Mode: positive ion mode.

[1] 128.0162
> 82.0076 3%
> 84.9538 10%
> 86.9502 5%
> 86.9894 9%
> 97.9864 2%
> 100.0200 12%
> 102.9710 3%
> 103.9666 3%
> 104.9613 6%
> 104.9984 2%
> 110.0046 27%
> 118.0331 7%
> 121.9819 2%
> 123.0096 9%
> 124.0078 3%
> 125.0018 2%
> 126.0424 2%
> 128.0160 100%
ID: Mass differences fit H2O to 110.0046, CO to 100.0200. The ion is C5H6NOS+. This scan alone may not settle the call. RT 0.2 min.

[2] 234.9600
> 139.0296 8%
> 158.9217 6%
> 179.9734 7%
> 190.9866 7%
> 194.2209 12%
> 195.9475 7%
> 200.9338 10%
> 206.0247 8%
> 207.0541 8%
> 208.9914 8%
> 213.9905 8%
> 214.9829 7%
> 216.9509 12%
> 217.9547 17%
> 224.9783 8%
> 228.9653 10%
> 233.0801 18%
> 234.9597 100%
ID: Tentative composition C7H8BrO4+. This scan alone may not settle the call. RT 0.2 min.

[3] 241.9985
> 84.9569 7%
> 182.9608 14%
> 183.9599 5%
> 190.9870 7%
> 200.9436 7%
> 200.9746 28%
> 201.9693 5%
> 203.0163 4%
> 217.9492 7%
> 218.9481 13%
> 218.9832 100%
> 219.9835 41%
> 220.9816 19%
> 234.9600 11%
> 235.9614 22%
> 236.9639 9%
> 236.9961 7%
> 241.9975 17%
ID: Likely inorganic or metal-containing ion. RT 0.2 min.

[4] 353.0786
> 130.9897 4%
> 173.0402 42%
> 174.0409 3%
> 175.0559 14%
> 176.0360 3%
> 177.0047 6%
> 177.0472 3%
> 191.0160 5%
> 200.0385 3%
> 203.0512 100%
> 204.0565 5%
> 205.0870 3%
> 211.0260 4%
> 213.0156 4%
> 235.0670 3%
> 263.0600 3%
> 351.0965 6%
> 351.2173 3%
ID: Candidate ion formulas, none certain: C15H17N2O6S+, score 0.13. RT 0.2 min.

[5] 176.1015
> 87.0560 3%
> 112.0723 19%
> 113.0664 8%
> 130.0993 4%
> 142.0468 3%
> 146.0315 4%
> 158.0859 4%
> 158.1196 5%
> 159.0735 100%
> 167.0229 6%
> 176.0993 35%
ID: Mass differences fit NH3 to 159.0735. The ion is C6H14N3O3+. This scan alone may not settle the call. RT 0.3 min.

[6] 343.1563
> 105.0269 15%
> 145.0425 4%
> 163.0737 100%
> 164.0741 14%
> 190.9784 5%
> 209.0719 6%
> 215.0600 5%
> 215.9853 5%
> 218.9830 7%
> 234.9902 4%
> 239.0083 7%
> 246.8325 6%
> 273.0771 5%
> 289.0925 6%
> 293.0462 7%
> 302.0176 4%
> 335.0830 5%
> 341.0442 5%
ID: Likely Di(propylene glycol) dibenzoate, CC(COCC(C)OC(=O)c1ccccc1)OC(=O)c1ccccc1 (C20H22O5, [M+H]+). This scan alone may not settle the call. RT 0.3 min.
Possible structures for C20H22O5 [M+H]+ (probability): Di(propylene glycol) dibenzoate, CC(COCC(C)OC(=O)c1ccccc1)OC(=O)c1ccccc1 (0.77) | 2-(2-benzoyloxypropoxy)propyl benzoate, CC(COC(=O)c1ccccc1)OCC(C)OC(=O)c1ccccc1 (0.03) | none of these (0.20)

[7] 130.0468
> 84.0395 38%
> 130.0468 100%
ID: The ion is C3H9NNaO3+. This scan alone may not settle the call. RT 0.3 min.

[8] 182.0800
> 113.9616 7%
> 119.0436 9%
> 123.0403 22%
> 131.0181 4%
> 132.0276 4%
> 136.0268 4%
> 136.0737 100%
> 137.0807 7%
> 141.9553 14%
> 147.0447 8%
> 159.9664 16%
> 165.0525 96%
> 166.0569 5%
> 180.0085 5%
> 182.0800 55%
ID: Mass differences fit NH3 to 165.0525, CH2O2 to 136.0737. Best structure, with high confidence: Tyrosine, NC(Cc1ccc(O)cc1)C(=O)O (C9H11NO3, [M+H]+). Class: Carboxylic acids and derivatives. This scan alone may not settle the call. RT 0.4 min.
Possible structures for C9H11NO3 [M+H]+ (probability): Tyrosine, NC(Cc1ccc(O)cc1)C(=O)O (0.91) | none of these (0.09)

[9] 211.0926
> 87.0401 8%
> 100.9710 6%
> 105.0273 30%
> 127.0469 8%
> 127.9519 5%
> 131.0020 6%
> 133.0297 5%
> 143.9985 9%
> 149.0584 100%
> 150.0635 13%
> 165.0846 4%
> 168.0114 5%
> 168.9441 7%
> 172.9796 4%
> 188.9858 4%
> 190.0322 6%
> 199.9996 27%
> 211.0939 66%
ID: Tentative composition C9H16NaO4+. This scan alone may not settle the call. RT 0.5 min.

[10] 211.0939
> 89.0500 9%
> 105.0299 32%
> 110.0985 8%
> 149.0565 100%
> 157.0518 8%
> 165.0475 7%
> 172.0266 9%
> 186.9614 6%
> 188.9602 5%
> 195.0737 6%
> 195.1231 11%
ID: The ion is C11H15O4+. This scan alone may not settle the call. Much of the strong signal is not assigned to this ion. RT 0.9 min.

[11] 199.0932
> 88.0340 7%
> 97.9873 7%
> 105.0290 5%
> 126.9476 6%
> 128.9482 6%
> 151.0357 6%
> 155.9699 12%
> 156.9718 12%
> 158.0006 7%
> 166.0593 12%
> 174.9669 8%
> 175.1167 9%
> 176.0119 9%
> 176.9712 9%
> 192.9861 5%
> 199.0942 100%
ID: Tentative composition C8H16NaO4+. This ion alone may not settle the call. RT 1.1 min.

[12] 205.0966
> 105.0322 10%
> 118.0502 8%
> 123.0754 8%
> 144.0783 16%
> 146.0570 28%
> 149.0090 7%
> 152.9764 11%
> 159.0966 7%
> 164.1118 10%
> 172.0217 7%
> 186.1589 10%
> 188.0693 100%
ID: Mass differences fit NH3 to 188.0693. Main product ions: 188.0693 C11H10NO2+, 105.0322 C7H5O+. Likely formula C11H12N2O2 ([M+H]+, ion C11H13N2O2+). RT 1.4 min.
Possible structures for C11H12N2O2 [M+H]+ (probability): 2-(1H-indol-3-ylmethylamino)acetic acid, O=C(O)CNCc1c[nH]c2ccccc12 (0.13) | Tryptophan, NC(Cc1c[nH]c2ccccc12)C(=O)O (0.11) | none of these (0.76)

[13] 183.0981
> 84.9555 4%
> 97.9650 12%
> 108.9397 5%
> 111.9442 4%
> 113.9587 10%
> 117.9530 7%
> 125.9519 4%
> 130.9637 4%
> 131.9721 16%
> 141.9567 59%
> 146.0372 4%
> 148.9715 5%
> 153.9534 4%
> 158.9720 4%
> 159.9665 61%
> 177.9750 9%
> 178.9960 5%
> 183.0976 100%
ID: Likely inorganic or metal-containing ion. RT 1.5 min.

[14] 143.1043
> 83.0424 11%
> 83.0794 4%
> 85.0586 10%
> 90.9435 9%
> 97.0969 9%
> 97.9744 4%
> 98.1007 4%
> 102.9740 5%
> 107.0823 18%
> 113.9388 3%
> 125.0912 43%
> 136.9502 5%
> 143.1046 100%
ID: Mass differences fit 2 H2O to 107.0823. Tentative composition C6H16NaO2+. This ion alone may not settle the call. RT 1.5 min.

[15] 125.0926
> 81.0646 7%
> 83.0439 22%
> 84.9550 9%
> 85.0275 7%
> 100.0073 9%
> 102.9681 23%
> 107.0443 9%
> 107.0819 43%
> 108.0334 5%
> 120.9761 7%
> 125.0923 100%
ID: Mass differences fit H2O to 107.0819. Tentative composition C6H14NaO+. This scan alone may not settle the call. RT 1.5 min.

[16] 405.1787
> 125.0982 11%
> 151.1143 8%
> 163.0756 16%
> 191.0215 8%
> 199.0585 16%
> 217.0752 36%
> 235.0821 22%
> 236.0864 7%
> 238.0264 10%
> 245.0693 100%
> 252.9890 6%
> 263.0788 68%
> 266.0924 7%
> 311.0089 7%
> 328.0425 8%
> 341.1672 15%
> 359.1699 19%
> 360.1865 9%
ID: Mass differences fit CH2O2 to 359.1699. Tentative composition C24H25N2O4+. This scan alone may not settle the call. RT 1.5 min.

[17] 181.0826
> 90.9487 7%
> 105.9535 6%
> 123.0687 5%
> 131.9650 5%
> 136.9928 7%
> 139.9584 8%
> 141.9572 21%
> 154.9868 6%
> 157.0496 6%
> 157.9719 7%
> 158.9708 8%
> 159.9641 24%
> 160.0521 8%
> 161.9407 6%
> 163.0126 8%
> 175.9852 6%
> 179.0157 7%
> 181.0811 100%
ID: Likely inorganic or metal-containing ion. This scan alone may not settle the call. RT 1.7 min.

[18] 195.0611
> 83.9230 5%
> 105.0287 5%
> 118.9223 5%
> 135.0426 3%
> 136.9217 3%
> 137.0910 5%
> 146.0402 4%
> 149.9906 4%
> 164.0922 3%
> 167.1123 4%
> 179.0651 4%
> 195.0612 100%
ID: Tentative composition C8H12NaO4+. This scan alone may not settle the call. RT 1.9 min.

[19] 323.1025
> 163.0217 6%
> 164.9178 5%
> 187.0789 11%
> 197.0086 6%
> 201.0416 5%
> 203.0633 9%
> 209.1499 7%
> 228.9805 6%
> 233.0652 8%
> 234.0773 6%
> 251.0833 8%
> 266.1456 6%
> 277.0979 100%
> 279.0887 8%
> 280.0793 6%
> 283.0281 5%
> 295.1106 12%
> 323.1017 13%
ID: Mass differences fit CH2O2 to 277.0979. Candidate ion formulas, none certain: C15H19N2O4S+, score 0.20. RT 2.0 min.

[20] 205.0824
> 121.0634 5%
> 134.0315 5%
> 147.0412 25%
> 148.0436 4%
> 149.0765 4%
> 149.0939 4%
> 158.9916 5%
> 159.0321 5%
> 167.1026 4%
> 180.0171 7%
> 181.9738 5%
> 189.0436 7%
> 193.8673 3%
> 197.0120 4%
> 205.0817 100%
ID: Tentative composition C10H14NaO3+. This scan alone may not settle the call. RT 2.0 min.

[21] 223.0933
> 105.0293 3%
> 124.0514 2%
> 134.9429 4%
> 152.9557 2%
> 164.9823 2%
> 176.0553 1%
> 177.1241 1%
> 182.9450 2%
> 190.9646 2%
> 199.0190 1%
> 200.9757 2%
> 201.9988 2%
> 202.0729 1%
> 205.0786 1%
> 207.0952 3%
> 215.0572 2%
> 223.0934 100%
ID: Tentative composition C10H16NaO4+. This scan alone may not settle the call. RT 2.1 min.

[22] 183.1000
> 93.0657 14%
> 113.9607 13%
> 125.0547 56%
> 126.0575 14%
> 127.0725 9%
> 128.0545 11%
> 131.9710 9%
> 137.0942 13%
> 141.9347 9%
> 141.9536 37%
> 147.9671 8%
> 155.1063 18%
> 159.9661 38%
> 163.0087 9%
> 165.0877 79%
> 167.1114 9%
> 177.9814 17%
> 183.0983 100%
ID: Mass differences fit H2O to 165.0877, CH2O2 to 137.0942. RT 2.1 min.

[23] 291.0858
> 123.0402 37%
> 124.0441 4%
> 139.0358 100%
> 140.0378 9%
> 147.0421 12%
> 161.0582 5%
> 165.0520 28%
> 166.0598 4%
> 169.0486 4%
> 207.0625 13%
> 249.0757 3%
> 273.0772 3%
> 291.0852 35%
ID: The ion is C15H15O6+. This scan alone may not settle the call. Much of the strong signal is not assigned to this ion. RT 2.1 min.

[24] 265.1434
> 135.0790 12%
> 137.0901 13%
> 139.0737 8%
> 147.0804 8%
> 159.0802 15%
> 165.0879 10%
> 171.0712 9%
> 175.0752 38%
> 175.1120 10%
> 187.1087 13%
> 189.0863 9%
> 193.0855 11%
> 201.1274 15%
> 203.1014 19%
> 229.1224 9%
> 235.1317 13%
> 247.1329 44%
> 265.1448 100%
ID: Mass differences fit H2O to 247.1329, CH2O to 235.1317, 2 H2O to 229.1224, CH2O2 + H2O to 201.1274. Main product ions: 247.1329 C15H19O3+, 201.1274 C14H17O+, 175.0752 C11H11O2+. Likely formula C15H20O4 ([M+H]+, ion C15H21O4+). RT 2.2 min.

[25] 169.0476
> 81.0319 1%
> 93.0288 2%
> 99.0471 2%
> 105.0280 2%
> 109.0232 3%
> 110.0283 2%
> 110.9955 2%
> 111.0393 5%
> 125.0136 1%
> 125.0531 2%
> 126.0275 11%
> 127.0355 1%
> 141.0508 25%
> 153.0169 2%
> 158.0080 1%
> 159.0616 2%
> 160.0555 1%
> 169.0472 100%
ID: Tentative composition C8H9O4+. This scan alone may not settle the call. RT 2.2 min.

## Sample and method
Organism: Homo sapiens
Mass spectrometer: maXis
Run details: material: skin; clinical group: healthy
Study: DrugMetabolism
MassIVE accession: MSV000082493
